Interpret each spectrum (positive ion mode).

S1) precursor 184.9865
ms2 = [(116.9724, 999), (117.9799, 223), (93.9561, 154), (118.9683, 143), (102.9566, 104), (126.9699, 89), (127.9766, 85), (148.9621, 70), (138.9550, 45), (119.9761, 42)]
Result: Reads as inorganic or metal-containing ion. Retention 8.8 min.

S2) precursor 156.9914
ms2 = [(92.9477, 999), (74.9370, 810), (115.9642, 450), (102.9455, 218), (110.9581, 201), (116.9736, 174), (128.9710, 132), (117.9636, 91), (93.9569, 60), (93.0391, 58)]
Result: Reads as inorganic or metal-containing ion. Retention 8.9 min.

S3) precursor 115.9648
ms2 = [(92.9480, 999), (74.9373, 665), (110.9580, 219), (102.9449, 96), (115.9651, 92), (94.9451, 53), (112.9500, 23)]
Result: Reads as inorganic or metal-containing ion. Retention 8.9 min.

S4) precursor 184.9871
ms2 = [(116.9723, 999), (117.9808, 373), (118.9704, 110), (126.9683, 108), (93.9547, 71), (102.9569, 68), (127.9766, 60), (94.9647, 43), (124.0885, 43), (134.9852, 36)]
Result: Reads as inorganic or metal-containing ion. Retention 8.9 min.

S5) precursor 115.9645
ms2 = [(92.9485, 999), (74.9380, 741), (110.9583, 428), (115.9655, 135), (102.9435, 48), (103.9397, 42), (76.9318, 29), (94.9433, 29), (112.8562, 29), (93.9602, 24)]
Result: Reads as inorganic or metal-containing ion. Retention 8.9 min.

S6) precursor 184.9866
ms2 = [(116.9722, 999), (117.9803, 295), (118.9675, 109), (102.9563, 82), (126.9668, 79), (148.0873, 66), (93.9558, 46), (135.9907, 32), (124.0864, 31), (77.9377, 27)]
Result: Reads as inorganic or metal-containing ion. Retention 8.9 min.

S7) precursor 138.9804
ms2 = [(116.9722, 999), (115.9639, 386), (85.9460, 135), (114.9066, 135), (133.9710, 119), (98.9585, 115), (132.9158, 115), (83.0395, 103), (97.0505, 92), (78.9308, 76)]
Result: Reads as inorganic or metal-containing ion. Retention 8.9 min.

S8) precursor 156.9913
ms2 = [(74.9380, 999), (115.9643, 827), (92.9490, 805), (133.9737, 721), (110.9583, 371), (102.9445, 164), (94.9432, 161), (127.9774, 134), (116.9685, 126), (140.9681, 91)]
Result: Reads as inorganic or metal-containing ion. Retention 8.9 min.

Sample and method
Instrument: maXis
This injection: run type: blank
Title: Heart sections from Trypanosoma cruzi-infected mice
